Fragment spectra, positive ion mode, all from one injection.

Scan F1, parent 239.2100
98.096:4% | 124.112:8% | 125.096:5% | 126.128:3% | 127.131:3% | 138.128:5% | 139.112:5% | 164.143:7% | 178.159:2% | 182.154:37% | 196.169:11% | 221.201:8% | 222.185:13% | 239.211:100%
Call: Precursor loses NH3 to 222.185, H2O to 221.201. Fragment formulas: 222.185 C14H24NO+, 221.201 C14H25N2+, 196.169 C12H22NO+, 182.154 C11H20NO+, 164.143 C11H18N+, 124.112 C8H14N+. Likely formula C14H26N2O ([M+H]+, ion C14H27N2O+). Observed at 37.9 min.

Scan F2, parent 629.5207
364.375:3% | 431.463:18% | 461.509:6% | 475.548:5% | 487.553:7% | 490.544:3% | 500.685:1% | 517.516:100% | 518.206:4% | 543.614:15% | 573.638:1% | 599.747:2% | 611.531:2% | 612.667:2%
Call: Reads as inorganic or metal-containing ion. Observed at 35.9 min.

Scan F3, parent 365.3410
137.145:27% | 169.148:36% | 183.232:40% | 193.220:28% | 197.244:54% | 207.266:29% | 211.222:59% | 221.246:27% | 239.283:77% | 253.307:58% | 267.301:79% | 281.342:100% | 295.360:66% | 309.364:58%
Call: Composition C24H45O2+; not identified further. This scan alone may not settle the call. Some main peaks are unassigned, so the spectrum may be mixed. Observed at 37.1 min.

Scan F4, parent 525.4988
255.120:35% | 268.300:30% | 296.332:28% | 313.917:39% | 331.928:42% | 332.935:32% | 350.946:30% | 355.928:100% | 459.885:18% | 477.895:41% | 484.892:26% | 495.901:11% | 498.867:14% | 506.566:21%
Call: Formula: undetermined. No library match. Observed at 38.3 min.

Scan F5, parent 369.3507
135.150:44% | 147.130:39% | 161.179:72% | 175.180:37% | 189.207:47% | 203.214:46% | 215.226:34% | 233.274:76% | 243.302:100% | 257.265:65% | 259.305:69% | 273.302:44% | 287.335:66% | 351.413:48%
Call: Composition C27H45+; not identified further. This scan alone may not settle the call. Some main peaks are unassigned, so the spectrum may be mixed. Observed at 36.2 min.

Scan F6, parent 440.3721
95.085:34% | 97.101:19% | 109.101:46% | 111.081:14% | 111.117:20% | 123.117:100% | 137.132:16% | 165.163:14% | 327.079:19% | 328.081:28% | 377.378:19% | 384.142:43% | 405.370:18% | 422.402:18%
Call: Main product ions: 123.117 C9H15+, 109.101 C8H13+. Best ion formula, uncertain: C26H50NO4+. Observed at 35.8 min.

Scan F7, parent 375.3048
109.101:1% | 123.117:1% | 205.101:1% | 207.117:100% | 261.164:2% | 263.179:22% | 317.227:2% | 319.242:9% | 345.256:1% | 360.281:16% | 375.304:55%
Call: Peaks explained: 319.242 C24H31+, 263.179 C20H23+, 207.117 C16H15+. Best ion formula, uncertain: C28H39+. Observed at 37.2 min.

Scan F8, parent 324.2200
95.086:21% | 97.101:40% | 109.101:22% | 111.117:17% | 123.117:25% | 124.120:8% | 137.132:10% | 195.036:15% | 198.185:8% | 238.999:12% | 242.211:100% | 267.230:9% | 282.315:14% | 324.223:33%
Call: Fragments with one fitting formula: 137.132 C10H17+, 123.117 C9H15+, 111.117 C8H15+, 109.101 C8H13+, 97.101 C7H13+, 95.086 C7H11+. Formula candidates: C15H34NO4S+ (72% of fragment height). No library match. Observed at 37.4 min.

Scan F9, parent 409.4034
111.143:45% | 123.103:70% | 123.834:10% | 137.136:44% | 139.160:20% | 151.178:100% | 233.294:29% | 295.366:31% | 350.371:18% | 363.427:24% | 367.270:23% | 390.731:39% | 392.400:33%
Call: Composition C27H53O2+; not identified further. This scan alone may not settle the call. Some main peaks are unassigned, so the spectrum may be mixed. Observed at 37.0 min.

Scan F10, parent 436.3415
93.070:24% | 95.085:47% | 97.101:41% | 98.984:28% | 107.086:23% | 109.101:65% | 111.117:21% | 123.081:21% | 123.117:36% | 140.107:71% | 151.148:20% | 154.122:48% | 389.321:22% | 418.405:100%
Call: Peaks explained: 154.122 C9H16NO+, 123.117 C9H15+, 109.101 C8H13+, 97.101 C7H13+, 95.085 C7H11+, 93.070 C7H9+. Best ion formula, uncertain: C26H46NO4+. Observed at 37.1 min.

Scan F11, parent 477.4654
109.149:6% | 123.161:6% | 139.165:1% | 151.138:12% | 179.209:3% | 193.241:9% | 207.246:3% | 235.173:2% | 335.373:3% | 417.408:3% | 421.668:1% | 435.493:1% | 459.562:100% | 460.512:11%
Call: Composition C32H61O2+; not identified further. This scan alone may not settle the call. Some main peaks are unassigned, so the spectrum may be mixed. Observed at 36.1 min.

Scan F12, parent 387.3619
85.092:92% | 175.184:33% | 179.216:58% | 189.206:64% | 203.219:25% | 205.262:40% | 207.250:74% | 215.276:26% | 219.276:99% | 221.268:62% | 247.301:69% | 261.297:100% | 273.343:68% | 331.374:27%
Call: Composition C27H47O+; not identified further. This scan alone may not settle the call. Some main peaks are unassigned, so the spectrum may be mixed. Observed at 36.8 min.

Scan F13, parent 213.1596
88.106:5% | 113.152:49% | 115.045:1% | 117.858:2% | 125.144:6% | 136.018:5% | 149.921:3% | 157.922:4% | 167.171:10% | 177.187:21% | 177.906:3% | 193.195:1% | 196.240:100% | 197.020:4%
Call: Best ion formula, uncertain: C11H21N2O2+. Some main peaks are unassigned, so the spectrum may be mixed. Observed at 38.3 min.

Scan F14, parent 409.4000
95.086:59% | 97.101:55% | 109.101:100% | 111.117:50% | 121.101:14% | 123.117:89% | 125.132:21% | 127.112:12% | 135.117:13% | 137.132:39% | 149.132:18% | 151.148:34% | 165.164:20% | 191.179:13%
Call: Fragments with one fitting formula: 151.148 C11H19+, 137.132 C10H17+, 125.132 C9H17+, 123.117 C9H15+, 111.117 C8H15+, 109.101 C8H13+, 97.101 C7H13+, 95.086 C7H11+. Formula: undetermined. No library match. Observed at 38.0 min.

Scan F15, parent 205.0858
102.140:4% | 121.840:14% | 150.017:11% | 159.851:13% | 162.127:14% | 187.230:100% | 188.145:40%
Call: Best ion formula, uncertain: C12H13O3+. This scan alone may not settle the call. Some main peaks are unassigned, so the spectrum may be mixed. Observed at 36.8 min.

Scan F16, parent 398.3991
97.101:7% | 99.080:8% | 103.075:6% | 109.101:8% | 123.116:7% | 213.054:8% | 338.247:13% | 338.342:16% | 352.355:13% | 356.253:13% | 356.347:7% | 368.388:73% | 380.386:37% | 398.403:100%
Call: Precursor loses CH2O to 368.388. Fragments with one fitting formula: 123.116 C9H15+, 109.101 C8H13+, 99.080 C6H11O+, 97.101 C7H13+. Formula: undetermined. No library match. Observed at 37.7 min.

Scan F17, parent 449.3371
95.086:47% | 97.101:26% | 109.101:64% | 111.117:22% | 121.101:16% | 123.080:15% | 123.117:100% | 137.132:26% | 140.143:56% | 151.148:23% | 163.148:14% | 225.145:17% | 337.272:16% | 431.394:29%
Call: Fragments with one fitting formula: 151.148 C11H19+, 140.143 C9H18N+, 137.132 C10H17+, 123.117 C9H15+, 111.117 C8H15+, 109.101 C8H13+, 97.101 C7H13+, 95.086 C7H11+. Formula candidates: C26H45N2O4+ (79% of fragment height). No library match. Observed at 38.2 min.

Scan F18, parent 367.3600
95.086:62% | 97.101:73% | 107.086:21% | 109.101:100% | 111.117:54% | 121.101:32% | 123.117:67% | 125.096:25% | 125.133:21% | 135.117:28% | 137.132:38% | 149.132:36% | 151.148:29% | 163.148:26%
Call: Fragments with one fitting formula: 149.132 C11H17+, 137.132 C10H17+, 123.117 C9H15+, 121.101 C9H13+, 111.117 C8H15+, 109.101 C8H13+, 97.101 C7H13+, 95.086 C7H11+. Formula: undetermined. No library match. Observed at 37.7 min.

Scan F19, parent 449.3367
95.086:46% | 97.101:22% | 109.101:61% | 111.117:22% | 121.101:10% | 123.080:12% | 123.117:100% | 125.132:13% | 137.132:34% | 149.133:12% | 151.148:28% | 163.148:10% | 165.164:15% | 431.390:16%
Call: Fragments with one fitting formula: 165.164 C12H21+, 151.148 C11H19+, 137.132 C10H17+, 123.117 C9H15+, 111.117 C8H15+, 109.101 C8H13+, 97.101 C7H13+, 95.086 C7H11+. Formula: undetermined. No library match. Observed at 37.1 min.

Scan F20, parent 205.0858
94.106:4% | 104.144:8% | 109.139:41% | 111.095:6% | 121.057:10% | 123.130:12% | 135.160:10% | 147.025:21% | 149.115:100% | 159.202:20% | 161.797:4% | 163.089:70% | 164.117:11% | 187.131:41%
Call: Best ion formula, uncertain: C12H13O3+. This scan alone may not settle the call. Some main peaks are unassigned, so the spectrum may be mixed. Observed at 37.8 min.

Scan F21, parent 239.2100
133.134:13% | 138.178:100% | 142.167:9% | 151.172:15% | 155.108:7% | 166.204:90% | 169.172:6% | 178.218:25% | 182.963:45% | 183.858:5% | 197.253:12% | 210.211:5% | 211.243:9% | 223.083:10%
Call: Composition C14H27N2O+; not identified further. This scan alone may not settle the call. Some main peaks are unassigned, so the spectrum may be mixed. Observed at 35.8 min.

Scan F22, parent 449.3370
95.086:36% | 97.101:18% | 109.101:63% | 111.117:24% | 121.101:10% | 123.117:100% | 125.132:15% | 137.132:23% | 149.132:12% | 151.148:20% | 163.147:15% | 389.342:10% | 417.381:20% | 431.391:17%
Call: Fragments with one fitting formula: 151.148 C11H19+, 137.132 C10H17+, 125.132 C9H17+, 123.117 C9H15+, 111.117 C8H15+, 109.101 C8H13+, 97.101 C7H13+, 95.086 C7H11+. Formula candidates: C26H45N2O4+ (85% of fragment height). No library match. Observed at 35.7 min.

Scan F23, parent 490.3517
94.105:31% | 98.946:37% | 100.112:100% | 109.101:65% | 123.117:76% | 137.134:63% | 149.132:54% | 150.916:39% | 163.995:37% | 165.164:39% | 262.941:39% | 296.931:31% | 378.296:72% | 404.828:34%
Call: Assigned ions: 123.117 C9H15+, 100.112 C6H14N+. Best ion formula, uncertain: C29H48NO5+. Observed at 36.2 min.

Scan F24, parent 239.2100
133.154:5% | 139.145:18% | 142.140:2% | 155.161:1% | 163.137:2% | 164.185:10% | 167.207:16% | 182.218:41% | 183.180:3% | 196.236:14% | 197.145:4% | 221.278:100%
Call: Composition C14H27N2O+; not identified further. This scan alone may not settle the call. Some main peaks are unassigned, so the spectrum may be mixed. Observed at 36.9 min.

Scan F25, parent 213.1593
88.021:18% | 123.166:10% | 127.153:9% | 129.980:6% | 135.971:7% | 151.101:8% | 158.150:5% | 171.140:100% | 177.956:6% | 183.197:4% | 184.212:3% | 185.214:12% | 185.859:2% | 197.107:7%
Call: Best ion formula, uncertain: C11H21N2O2+. Some main peaks are unassigned, so the spectrum may be mixed. Observed at 37.2 min.

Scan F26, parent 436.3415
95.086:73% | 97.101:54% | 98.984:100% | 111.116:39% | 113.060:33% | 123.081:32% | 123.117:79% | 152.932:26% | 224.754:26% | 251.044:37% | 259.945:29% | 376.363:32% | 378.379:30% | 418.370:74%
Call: Main product ions: 123.117 C9H15+, 97.101 C7H13+, 95.086 C7H11+. Best ion formula, uncertain: C26H46NO4+. Observed at 38.2 min.

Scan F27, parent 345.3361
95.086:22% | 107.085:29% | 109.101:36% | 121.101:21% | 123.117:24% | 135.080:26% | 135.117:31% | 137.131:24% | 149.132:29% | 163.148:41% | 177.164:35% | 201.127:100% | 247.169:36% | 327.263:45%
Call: Best ion formula, uncertain: C21H45O3+. This scan alone may not settle the call. Observed at 37.9 min.

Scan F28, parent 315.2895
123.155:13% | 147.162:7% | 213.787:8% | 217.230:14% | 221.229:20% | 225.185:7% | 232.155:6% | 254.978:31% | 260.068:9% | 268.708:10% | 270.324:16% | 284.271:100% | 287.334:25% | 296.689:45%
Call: Best ion formula, uncertain: C19H39O3+. This scan alone may not settle the call. Some main peaks are unassigned, so the spectrum may be mixed. Observed at 35.9 min.

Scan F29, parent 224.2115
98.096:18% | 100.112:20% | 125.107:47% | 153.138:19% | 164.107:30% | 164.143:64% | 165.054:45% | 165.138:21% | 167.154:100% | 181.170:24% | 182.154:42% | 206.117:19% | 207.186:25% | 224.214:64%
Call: Precursor loses NH3 to 207.186, C3H9N to 165.138. Fragments: 167.154 C10H19N2+, 164.143 C11H18N+, 125.107 C7H13N2+. Likely formula C13H25N3 ([M+H]+, ion C13H26N3+). Observed at 37.4 min.
Structure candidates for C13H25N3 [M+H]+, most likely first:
- CC(C)C1N2CC3(C)CN1CC(C)(C2)C3N: 0.11
- none of these: 0.89

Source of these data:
Sample origin: Homo sapiens
MS platform: LTQ Orbitrap Velos
Method: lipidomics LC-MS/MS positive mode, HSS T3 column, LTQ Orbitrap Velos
Time: 0 h
Material: primary human airway epithelial cells
Treatment: icMERS-CoV infection
Study: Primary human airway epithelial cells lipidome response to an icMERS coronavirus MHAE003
